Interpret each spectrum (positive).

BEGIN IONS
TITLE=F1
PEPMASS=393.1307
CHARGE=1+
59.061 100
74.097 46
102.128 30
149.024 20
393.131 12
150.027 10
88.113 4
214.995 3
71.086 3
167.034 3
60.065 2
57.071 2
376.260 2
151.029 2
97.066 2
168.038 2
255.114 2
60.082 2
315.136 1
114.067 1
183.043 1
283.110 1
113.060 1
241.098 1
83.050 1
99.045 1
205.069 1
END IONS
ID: Ion formula C18H26KO7+; adduct and structure open. Another ion of the same compound would help confirm this. Much of the strong signal is not assigned to this ion. RT = 0.8 min

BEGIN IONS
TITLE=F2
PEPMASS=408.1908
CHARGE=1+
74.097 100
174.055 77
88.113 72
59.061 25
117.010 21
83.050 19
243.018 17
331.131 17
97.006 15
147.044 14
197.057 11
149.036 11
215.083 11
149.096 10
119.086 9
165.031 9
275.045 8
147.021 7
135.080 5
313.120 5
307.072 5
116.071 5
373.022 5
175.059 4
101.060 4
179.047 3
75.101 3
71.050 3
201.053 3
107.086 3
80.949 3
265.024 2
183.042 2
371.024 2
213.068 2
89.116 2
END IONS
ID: Small ions: 119.086 C9H11+, 88.113 C5H14N+, 83.050 C5H7O+, 74.097 C4H12N+, 59.061 C2H7N2+. No formula scored well. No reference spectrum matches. RT = 0.8 min

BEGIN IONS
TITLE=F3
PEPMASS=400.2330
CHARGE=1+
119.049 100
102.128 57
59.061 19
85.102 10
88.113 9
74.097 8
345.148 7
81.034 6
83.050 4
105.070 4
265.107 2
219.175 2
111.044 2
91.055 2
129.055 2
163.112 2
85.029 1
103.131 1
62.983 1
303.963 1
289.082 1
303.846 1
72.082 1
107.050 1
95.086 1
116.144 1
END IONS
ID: Small ions: 102.128 C6H16N+, 88.113 C5H14N+, 85.102 C6H13+, 81.034 C5H5O+, 74.097 C4H12N+, 59.061 C2H7N2+. Candidate ion formulas, none certain: C20H34NO7+ (score 0.48, explains 77%). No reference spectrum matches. RT = 0.8 min

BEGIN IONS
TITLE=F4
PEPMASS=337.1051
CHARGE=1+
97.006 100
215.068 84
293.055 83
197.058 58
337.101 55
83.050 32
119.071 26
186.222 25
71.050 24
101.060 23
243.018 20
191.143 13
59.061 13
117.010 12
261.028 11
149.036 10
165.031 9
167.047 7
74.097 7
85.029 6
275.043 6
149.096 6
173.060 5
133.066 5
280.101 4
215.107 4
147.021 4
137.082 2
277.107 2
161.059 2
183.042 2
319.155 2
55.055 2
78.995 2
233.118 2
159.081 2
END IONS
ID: Small ions: 119.071 C5H11O3+, 85.029 C4H5O2+, 83.050 C5H7O+, 74.097 C4H12N+, 71.050 C4H7O+, 59.061 C2H7N2+. No formula scored well. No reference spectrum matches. RT = 0.8 min

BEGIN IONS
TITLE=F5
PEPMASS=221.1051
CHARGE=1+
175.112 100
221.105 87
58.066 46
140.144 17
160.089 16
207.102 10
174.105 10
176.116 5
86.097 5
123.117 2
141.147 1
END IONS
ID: Small ions: 140.144 C9H18N+, 58.066 C3H8N+. No formula scored well. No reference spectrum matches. RT = 0.8 min

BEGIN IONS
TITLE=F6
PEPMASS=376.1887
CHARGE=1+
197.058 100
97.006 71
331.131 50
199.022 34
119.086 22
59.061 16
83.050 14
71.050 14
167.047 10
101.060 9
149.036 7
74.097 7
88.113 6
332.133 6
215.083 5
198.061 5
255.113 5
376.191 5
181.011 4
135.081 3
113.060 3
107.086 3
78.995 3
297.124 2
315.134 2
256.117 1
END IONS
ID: Small ions: 119.086 C9H11+, 101.060 C5H9O2+, 88.113 C5H14N+, 83.050 C5H7O+, 74.097 C4H12N+, 71.050 C4H7O+, 59.061 C2H7N2+. No formula scored well. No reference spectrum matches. RT = 0.8 min

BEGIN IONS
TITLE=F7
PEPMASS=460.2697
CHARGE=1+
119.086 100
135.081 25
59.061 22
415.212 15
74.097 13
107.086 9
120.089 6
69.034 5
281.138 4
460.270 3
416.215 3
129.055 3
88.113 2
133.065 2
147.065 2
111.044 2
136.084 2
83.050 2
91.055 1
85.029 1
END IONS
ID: Small ions: 119.086 C9H11+, 107.086 C8H11+, 74.097 C4H12N+, 59.061 C2H7N2+. No formula scored well. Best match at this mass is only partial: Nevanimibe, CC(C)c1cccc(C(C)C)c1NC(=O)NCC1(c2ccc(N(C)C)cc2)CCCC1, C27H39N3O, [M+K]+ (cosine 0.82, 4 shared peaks). RT = 0.8 min

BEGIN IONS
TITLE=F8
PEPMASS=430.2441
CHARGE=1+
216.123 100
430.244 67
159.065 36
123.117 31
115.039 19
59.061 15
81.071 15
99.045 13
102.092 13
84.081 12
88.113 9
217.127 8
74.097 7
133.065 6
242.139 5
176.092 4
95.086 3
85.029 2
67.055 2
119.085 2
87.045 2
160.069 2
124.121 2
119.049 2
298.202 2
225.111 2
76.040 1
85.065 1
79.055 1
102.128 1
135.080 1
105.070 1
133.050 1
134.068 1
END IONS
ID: [M+H]+ of C21H35NO8, probably COC(=O)CCC(=O)OCCN1C(C)(C)CC(OC(=O)CCC(=O)OC)CC1(C)C. Class: Carboxylic acids and derivatives. RT = 0.8 min.
Peaks: 74.097: C4H12N+; 81.071: C6H9+; 84.081: C5H10N+ tetrahydropyridinium (piperidine type); 88.113: C5H14N+; 99.045: C5H7O2+; 102.092: C5H12NO+; 115.039: C5H7O3+ from *C(=O)CCC(=O)OC; 123.117: C9H15+; 133.065: C9H9O+; 159.065: C7H11O4+ from *CCOC(=O)CCC(=O)OC; 216.123: C10H18NO4+; 242.139: C12H20NO4+; 430.244: C21H36NO8+ precursor
Ranked candidates for C21H35NO8 [M+H]+: COC(=O)CCC(=O)OCCN1C(C)(C)CC(OC(=O)CCC(=O)OC)CC1(C)C, p=0.77; not listed, p=0.23

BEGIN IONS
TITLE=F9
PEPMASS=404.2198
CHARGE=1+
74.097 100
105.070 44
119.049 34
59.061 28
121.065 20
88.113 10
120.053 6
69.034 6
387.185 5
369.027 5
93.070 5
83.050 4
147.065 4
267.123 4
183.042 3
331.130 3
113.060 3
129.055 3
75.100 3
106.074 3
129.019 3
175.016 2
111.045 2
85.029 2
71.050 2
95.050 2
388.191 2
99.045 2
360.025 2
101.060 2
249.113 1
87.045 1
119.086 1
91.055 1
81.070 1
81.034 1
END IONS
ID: Small ions: 105.070 C8H9+, 88.113 C5H14N+, 74.097 C4H12N+, 69.034 C4H5O+, 59.061 C2H7N2+. No formula scored well. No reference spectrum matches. RT = 0.8 min

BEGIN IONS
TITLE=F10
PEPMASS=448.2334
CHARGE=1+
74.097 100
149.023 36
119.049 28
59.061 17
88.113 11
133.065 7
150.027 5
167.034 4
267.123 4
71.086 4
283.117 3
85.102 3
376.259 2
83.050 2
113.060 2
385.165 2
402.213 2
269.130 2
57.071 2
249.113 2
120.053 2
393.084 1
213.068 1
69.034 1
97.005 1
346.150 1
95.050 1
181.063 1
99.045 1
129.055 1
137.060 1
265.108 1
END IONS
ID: Best ion formula, uncertain: C24H34NO7+. RT = 0.8 min.
Peaks: 119.049: C8H7O+; 133.065: C9H9O+; 149.023: C8H5O3+; 167.034: C8H7O4+

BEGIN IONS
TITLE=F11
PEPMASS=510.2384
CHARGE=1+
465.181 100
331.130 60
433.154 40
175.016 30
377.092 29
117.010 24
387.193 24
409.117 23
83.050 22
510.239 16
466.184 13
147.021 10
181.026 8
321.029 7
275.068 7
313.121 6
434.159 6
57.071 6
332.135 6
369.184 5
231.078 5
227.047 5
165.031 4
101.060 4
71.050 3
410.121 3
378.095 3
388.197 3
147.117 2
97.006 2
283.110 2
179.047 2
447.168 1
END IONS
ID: Precursor loses C2H7N to 465.181. Small ions: 83.050 C5H7O+, 57.071 C4H9+. No formula scored well. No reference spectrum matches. RT = 0.9 min

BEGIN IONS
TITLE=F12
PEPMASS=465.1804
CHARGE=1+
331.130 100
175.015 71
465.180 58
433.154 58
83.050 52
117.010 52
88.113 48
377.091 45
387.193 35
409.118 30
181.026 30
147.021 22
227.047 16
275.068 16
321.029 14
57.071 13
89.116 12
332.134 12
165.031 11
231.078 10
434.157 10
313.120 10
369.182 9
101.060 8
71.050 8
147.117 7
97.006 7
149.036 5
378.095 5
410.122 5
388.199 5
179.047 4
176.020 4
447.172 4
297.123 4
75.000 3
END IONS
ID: Best ion formula, uncertain: C20H35O8P2+. Another ion of the same compound would help confirm this. RT = 0.9 min.
Peaks: 57.071: C4H9+; 71.050: C4H7O+; 83.050: C5H7O+; 97.006: CH6O3P+; 101.060: C5H9O2+; 147.021: C5H8O3P+; 147.117: C11H15+; 149.036: C5H10O3P+; 165.031: C5H10O4P+; 175.015: C6H8O4P+; 179.047: C6H12O4P+; 181.026: C5H10O5P+; 227.047: C10H12O4P+; 231.078: C10H16O4P+; 313.120: C15H22O5P+; 321.029: C11H15O7P2+; 369.182: C19H30O5P+; 377.091: C15H23O7P2+; 409.118: C16H27O8P2+; 433.154: C19H31O7P2+; 465.180: C20H35O8P2+ precursor

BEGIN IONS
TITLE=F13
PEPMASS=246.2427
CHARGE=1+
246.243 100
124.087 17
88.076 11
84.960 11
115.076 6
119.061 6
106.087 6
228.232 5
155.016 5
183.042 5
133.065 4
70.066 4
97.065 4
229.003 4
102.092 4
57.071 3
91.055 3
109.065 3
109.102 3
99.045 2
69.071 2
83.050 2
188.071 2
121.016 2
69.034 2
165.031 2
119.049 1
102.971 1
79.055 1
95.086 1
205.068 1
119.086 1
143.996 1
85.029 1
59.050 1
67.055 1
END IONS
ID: Best ion formula, uncertain: C14H32NO2+. RT = 0.9 min

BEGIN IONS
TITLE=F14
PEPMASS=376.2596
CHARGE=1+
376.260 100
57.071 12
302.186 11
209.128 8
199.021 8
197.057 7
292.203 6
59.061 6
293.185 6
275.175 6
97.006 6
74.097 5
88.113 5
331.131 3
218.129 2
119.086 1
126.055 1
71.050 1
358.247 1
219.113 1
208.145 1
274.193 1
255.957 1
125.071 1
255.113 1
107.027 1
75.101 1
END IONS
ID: Tentatively CC(C)(C)C(=O)Nc1cc(NC(=O)C(C)(C)C)cc(NC(=O)C(C)(C)C)c1 (C21H33N3O3, [M+H]+). RT = 0.9 min.
Peaks: 57.071: C4H9+; 59.061: C2H7N2+; 71.050: C4H7O+; 74.097: C4H12N+; 88.113: C5H14N+; 119.086: C9H11+; 125.071: C6H9N2O+; 126.055: C6H8NO2+; 208.145: C11H18N3O+; 209.128: C11H17N2O2+; 218.129: C12H16N3O+; 219.113: C12H15N2O2+; 274.193: C16H24N3O+; 292.203: C16H26N3O2+; 302.186: C17H24N3O2+; 376.260: C21H34N3O3+ precursor
Ranked candidates for C21H33N3O3 [M+H]+: CC(C)(C)C(=O)Nc1cc(NC(=O)C(C)(C)C)cc(NC(=O)C(C)(C)C)c1, p=0.68; not listed, p=0.32

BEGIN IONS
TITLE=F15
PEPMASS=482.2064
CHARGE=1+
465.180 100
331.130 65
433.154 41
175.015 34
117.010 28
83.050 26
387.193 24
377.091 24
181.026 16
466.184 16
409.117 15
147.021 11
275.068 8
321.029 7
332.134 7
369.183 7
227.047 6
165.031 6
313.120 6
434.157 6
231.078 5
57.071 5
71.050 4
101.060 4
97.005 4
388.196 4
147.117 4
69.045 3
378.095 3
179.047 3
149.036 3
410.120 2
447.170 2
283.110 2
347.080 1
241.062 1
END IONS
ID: Best ion formula, uncertain: C20H38NO8P2+. RT = 0.9 min.
Peaks: 57.071: C4H9+; 71.050: C4H7O+; 83.050: C5H7O+; 147.021: C5H8O3P+; 165.031: C5H10O4P+; 175.015: C6H8O4P+; 181.026: C5H10O5P+; 227.047: C10H12O4P+; 231.078: C10H16O4P+; 313.120: C15H22O5P+; 369.183: C19H30O5P+; 409.117: C16H27O8P2+; 433.154: C19H31O7P2+; 465.180: C20H35O8P2+

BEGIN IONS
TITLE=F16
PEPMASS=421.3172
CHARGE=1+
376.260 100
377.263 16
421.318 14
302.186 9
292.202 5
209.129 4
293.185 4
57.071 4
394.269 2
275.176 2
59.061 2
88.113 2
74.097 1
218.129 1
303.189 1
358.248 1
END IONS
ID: Precursor loses C2H7N to 376.260. Candidate ion formulas, none certain: C23H41N4O3+ (score 0.28, explains 67%). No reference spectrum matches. RT = 0.9 min

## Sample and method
Source: Homo sapiens
Study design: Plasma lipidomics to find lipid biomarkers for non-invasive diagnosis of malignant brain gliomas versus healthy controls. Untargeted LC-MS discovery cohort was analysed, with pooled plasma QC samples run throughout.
Material: plasma
Extract: chloroform/methanol (2:1)
Project: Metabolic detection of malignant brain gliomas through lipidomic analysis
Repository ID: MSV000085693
